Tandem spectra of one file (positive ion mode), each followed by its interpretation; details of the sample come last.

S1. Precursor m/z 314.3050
(95.085) 10 (C7H11+)
(97.096) 2
(109.102) 11 (C8H13+)
(110.105) 5
(111.117) 3
(123.113) 3
(136.071) 2
(146.999) 3
(150.132) 3
(180.184) 2
(220.983) 3
(256.265) 15
(257.268) 2
(296.294) 100 (C19H38NO+)
(296.935) 2
(297.282) 72
(298.282) 12
(314.301) 12 (precursor)
Result: C19H40NO2+; most likely C19H39NO2 as [M+H]+. No structure assigned. A better scan would help confirm this. Retention 426 s.

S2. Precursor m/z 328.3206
(95.086) 22 (C7H11+)
(97.101) 10 (C7H13+)
(107.087) 2
(109.099) 11
(110.109) 3
(121.101) 4
(123.119) 3
(136.043) 2
(166.100) 2
(186.222) 3
(252.270) 2
(256.265) 5
(261.268) 2
(310.309) 100 (C20H40NO+)
(311.313) 29
(312.315) 5
(326.379) 3
(328.320) 5 (precursor)
Result: C20H42NO2+; most likely C20H41NO2 as [M+H]+. No structure assigned. Retention 437 s.

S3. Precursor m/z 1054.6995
(199.181) 100 (C11H23N2O+)
(201.122) 46 (C9H17N2O3+)
(226.143) 17 (C12H20NO3+)
(226.215) 43 (C14H28NO+)
(227.175) 86 (C12H23N2O2+)
(229.118) 54
(245.185) 20 (C12H25N2O3+)
(326.249) 17
(328.185) 49
(342.263) 16
(352.246) 38
(353.249) 15
(370.261) 97
(371.259) 24
(441.270) 32
(442.285) 19
(483.336) 29
(501.351) 15
Result: Tentative composition C53H96N7O14+. Another ion of the same compound would help confirm this. Retention 430 s.

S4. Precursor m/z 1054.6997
(148.060) 20
(199.180) 82 (C11H23N2O+)
(201.123) 45 (C9H17N2O3+)
(213.159) 15 (C11H21N2O2+)
(227.175) 100 (C12H23N2O2+)
(229.118) 46
(245.186) 19 (C12H25N2O3+)
(328.186) 65
(329.189) 15
(342.203) 39
(370.259) 99
(371.260) 24
(395.264) 21
(441.271) 57
(483.341) 36
(501.352) 31
(685.451) 16
(1054.698) 20 (precursor)
Result: Tentatively CCC(C)CCCCCCCCC(O)CC(=O)NC(CCC(=O)O)C(=O)NC(CC(C)C)C(=O)NC(CC(C)C)C(=O)NC(C(=O)NC(CC(=O)O)C(=O)NC(CC(C)C)C(=O)NC(CC(C)C)C(=O)O)C(C)C or a related isomer (C53H95N7O14, [M+H]+). Retention 426 s.
Ranked candidates for C53H95N7O14 [M+H]+: 10% Gageostatin B, CCC(C)CC(C)CCCCCC(O)CC(=O)NC(CCC(=O)O)C(=O)NC(CC(C)C)C(=O)NC(CC(C)C)C(=O)NC(C(=O)NC(CC(=O)O)C(=O)NC(CC(C)C)C(=O)NC(CC(C)C)C(=O)O)C(C)C; 9% CCC(C)CCCCCCCCC(O)CC(=O)NC(CCC(=O)O)C(=O)NC(CC(C)C)C(=O)NC(CC(C)C)C(=O)NC(C(=O)NC(CC(=O)O)C(=O)NC(CC(C)C)C(=O)NC(CC(C)C)C(=O)O)C(C)C; 8% CC(C)CCCCCCCCCC(O)CC(=O)NC(CCC(=O)O)C(=O)NC(CC(C)C)C(=O)NC(CC(C)C)C(=O)NC(C(=O)NC(CC(=O)O)C(=O)NC(CC(C)C)C(=O)NC(CC(C)C)C(=O)O)C(C)C; 73% something else

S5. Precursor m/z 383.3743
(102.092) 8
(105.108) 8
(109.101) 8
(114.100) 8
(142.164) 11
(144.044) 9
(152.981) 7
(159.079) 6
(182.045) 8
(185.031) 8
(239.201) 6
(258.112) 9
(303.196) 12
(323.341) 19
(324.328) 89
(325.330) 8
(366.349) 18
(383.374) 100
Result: C22H47N4O+; most likely C22H46N4O as [M+H]+. No structure assigned. Retention 388 s.

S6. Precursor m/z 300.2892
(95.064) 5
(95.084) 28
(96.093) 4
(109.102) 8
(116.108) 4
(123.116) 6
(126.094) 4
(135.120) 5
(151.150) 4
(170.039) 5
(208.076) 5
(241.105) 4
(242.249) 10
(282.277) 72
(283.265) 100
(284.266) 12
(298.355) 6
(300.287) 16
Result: Composition C18H38NO2+; not identified further. A better scan would help confirm this. Retention 407 s.

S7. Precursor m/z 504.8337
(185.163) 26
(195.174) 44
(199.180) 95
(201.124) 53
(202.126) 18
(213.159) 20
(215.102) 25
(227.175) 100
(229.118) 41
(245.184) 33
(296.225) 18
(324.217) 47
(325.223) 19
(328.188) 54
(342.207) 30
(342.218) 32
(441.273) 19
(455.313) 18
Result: Unassigned. Retention 443 s.

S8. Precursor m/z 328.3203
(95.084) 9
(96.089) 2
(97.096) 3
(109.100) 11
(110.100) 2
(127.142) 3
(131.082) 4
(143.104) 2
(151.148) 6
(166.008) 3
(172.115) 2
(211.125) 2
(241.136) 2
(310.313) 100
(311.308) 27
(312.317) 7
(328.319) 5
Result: Tentative composition C20H42NO2+. Retention 435 s.

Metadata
Source: Actinomycetes
Title: T ISH SEVEN STRAIN MODELLING
Repository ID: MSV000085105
